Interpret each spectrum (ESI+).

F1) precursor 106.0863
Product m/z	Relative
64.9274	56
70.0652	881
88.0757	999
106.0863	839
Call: [M+H]+ of C4H11NO2, probably Diethanolamine, OCCNCCO. Class: Organonitrogen compounds. Elutes at 503 s. CE 57.
Peak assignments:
  70.0652 C4H8N+ (2 H2O lost)
  88.0757 C4H10NO+ (H2O lost)
  106.0863 precursor
Structure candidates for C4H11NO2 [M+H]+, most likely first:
  Diethanolamine, OCCNCCO 0.87
  something else 0.13

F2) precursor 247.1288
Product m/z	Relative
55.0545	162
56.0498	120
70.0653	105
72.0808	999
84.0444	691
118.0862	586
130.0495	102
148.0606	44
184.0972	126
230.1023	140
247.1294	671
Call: [M+H]+ of C10H18N2O5, probably gamma-glutamylvaline, CC(C)C(NC(=O)CCC(N)C(=O)O)C(=O)O. Class: Carboxylic acids and derivatives. Elutes at 503 s. CE 57.
Peak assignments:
  55.0545 C4H7+
  56.0498 C3H6N+
  70.0653 C4H8N+
  72.0808 C4H10N+ valine immonium
  84.0444 C4H6NO+
  118.0862 C5H12NO2+ from *NC(C(=O)O)C(C)C
  130.0495 C5H8NO3+ from *C(=O)CCC(N)C(=O)O
  148.0606 C5H10NO4+ (C5H9NO lost)
  184.0972 C9H14NO3+ (CH5NO2 lost)
  230.1023 C10H16NO5+ (NH3 lost)
  247.1294 precursor
Structure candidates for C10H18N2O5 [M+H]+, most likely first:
  gamma-glutamylvaline, CC(C)C(NC(=O)CCC(N)C(=O)O)C(=O)O 0.71
  2-amino-5-[[(1S)-1-carboxybutyl]amino]-5-oxopentanoic acid, CCCC(NC(=O)CCC(N)C(=O)O)C(=O)O 0.04
  something else 0.25

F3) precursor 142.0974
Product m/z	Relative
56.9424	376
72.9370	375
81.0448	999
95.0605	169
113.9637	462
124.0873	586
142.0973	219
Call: Tentatively Histidinol, NC(CO)Cc1c[nH]cn1 (C6H11N3O, [M+H]+). The call may need more than this one scan. Elutes at 504 s. CE 57.
Peak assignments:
  81.0448 C4H5N2+ (C2H7NO lost)
  95.0605 C5H7N2+ (CH5NO lost)
  124.0873 C6H10N3+ (H2O lost)
  142.0973 precursor
Structure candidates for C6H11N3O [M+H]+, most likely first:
  Histidinol, NC(CO)Cc1c[nH]cn1 0.60
  something else 0.40

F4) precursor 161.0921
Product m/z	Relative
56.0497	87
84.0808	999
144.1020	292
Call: Tentatively alanyl-L-alanine, CC(N)C(=O)NC(C)C(=O)O or a related isomer (C6H12N2O3, [M+H]+). Class: Carboxylic acids and derivatives. The spectrum may be mixed. Elutes at 504 s. CE 57.
Peak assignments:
  56.0497 C3H6N+
  84.0808 C5H10N+ (CH3NO3 lost)
Structure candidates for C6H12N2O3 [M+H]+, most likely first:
  alanyl-L-alanine, CC(N)C(=O)NC(C)C(=O)O 0.48
  something else 0.52

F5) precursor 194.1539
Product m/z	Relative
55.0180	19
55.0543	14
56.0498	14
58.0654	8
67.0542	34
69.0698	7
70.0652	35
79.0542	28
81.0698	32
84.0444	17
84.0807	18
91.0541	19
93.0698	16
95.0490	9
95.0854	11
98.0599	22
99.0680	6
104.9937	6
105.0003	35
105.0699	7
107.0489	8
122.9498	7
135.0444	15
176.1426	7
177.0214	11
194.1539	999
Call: C12H20NO+; most likely C12H19NO as [M+H]+. No structure assigned. Elutes at 505 s. CE 57.
Peak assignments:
  55.0180 C3H3O+
  55.0543 C4H7+
  56.0498 C3H6N+
  58.0654 C3H8N+
  67.0542 C5H7+
  69.0698 C5H9+
  70.0652 C4H8N+
  79.0542 C6H7+
  81.0698 C6H9+
  84.0444 C4H6NO+
  84.0807 C5H10N+
  91.0541 C7H7+
  93.0698 C7H9+
  95.0490 C6H7O+ (C6H13N lost)
  95.0854 C7H11+ (C5H9NO lost)
  98.0599 C5H8NO+ (C7H12 lost)
  105.0699 C8H9+ (C4H11NO lost)
  107.0489 C7H7O+ (C5H13N lost)
  176.1426 C12H18N+ (H2O lost)
  194.1539 precursor
Structure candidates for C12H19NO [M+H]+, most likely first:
  1-azatricyclo[7.3.1.05,13]tridecan-2-one, O=C1CCC2CCCC3CCCN1C32 0.15
  4-methyl-9-azatricyclo[7.3.0.03,5]dodecan-8-one, CC1C2CCC(=O)N3CCCC3CC12 0.06
  C=CCC1CCCC(=O)N2CCCC12 0.05
  something else 0.74

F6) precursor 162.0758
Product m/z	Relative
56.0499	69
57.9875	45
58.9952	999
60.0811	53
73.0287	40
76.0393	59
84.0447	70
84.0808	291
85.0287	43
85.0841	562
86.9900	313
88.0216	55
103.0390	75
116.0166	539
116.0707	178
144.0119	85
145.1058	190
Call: Composition C6H12NO4+; not identified further. A better scan would help confirm this. Much of the strong signal is not assigned to this ion. The spectrum may be mixed. Elutes at 505 s. CE 57.

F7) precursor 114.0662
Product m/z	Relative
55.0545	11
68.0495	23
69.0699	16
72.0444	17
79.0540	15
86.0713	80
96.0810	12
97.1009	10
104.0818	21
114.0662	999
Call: Tentatively Creatinine, CN1CC(=O)NC1=N or a related isomer (C4H7N3O, [M+H]+). Elutes at 506 s. CE 57.

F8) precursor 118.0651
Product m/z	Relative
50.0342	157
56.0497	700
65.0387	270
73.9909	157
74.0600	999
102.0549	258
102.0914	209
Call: Composition C8H8N+; not identified further. A better scan would help confirm this. Much of the strong signal is not assigned to this ion. Elutes at 506 s. CE 57.

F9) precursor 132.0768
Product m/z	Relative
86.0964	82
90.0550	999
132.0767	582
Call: [M+H]+ of C4H9N3O2, probably Creatine, CN(CC(=O)O)C(=N)N. Class: Carboxylic acids and derivatives. Elutes at 507 s. CE 57.
Peak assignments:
  90.0550 C3H8NO2+ (CH2N2 lost)
  132.0767 precursor
Structure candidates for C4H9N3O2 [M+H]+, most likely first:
  Creatine, CN(CC(=O)O)C(=N)N 0.88
  something else 0.12

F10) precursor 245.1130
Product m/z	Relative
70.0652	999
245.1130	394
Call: [M+H]+ of C10H16N2O5; probably Prolylglutamic acid, O=C(O)CCC(NC(=O)C1CCCN1)C(=O)O or a near isomer. Class: Carboxylic acids and derivatives. Elutes at 508 s. CE 57.
Peak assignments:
  70.0652 C4H8N+
  245.1130 precursor
Structure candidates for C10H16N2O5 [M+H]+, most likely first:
  Prolylglutamic acid, O=C(O)CCC(NC(=O)C1CCCN1)C(=O)O 0.75
  something else 0.25

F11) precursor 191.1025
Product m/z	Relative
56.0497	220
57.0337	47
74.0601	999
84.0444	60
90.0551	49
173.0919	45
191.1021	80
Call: Tentatively H-thr-ala-oh, CC(NC(=O)C(N)C(C)O)C(=O)O or a related isomer (C7H14N2O4, [M+H]+). Class: Carboxylic acids and derivatives. Elutes at 508 s. CE 57.
Peak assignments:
  56.0497 C3H6N+
  57.0337 C3H5O+
  74.0601 C3H8NO+
  84.0444 C4H6NO+
  90.0551 C3H8NO2+
  173.0919 C7H13N2O3+ (H2O lost)
  191.1021 precursor
Structure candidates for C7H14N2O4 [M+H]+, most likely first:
  H-thr-ala-oh, CC(NC(=O)C(N)C(C)O)C(=O)O 0.65
  something else 0.35

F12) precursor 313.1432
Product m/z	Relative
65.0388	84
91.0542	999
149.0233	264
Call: [M+H]+ of C19H20O4; probably Benzyl butyl phthalate, CCCCOC(=O)c1ccccc1C(=O)OCc1ccccc1 or a near isomer. Class: Benzene and substituted derivatives. Elutes at 509 s. CE 57.
Peak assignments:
  65.0388 C5H5+
  91.0542 C7H7+
  149.0233 C8H5O3+
Structure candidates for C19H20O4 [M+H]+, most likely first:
  Benzyl butyl phthalate, CCCCOC(=O)c1ccccc1C(=O)OCc1ccccc1 0.85
  something else 0.15

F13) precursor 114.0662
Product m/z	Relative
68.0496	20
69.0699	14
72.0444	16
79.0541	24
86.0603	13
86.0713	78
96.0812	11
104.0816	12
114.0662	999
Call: Tentatively Creatinine, CN1CC(=O)NC1=N or a related isomer (C4H7N3O, [M+H]+). Class: Carboxylic acids and derivatives. Elutes at 510 s. CE 57.
Peak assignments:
  72.0444 C3H6NO+ (CH2N2 lost)
  86.0713 C3H8N3+ (CO lost)
  114.0662 precursor
Structure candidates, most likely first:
  Creatinine, CN1CC(=O)NC1=N as [M+H]+ 0.46
  Creatine, CN(CC(=O)O)C(=N)N as [M+H-H2O]+ 0.07
  something else 0.47

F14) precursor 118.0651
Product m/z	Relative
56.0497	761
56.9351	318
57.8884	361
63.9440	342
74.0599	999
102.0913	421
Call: Composition C8H8N+; not identified further. A better scan would help confirm this. Much of the strong signal is not assigned to this ion. Elutes at 510 s. CE 57.

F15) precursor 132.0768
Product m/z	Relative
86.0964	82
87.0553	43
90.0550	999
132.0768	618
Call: [M+H]+ of C4H9N3O2, probably Creatine, CN(CC(=O)O)C(=N)N. Class: Carboxylic acids and derivatives. Elutes at 512 s. CE 57.
Peak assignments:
  87.0553 C3H7N2O+ (CH3NO lost)
  90.0550 C3H8NO2+ (CH2N2 lost)
  132.0768 precursor
Structure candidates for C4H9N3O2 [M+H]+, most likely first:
  Creatine, CN(CC(=O)O)C(=N)N 0.88
  something else 0.12

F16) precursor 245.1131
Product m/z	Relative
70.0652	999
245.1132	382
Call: Ion formula probably C10H17N2O5+. Class: Carboxylic acids and derivatives. Elutes at 512 s. CE 57.
Peak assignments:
  70.0652 C4H8N+
  245.1132 precursor
Structure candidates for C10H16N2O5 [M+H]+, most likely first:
  Prolylglutamic acid, O=C(O)CCC(NC(=O)C1CCCN1)C(=O)O 0.24
  something else 0.76

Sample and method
Organism or sample type: Homo sapiens
Acquired on: Thermo Q Exactive HF hybrid Orbitrap
Study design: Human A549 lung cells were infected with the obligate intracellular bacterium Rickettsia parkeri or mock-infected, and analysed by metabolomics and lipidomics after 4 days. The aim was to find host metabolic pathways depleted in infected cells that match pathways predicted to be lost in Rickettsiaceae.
Material: A549 cells
Strain: A549
Time: 4 days
Treatment: mock infection (DMEM only)
This injection: genotype: Human
Project: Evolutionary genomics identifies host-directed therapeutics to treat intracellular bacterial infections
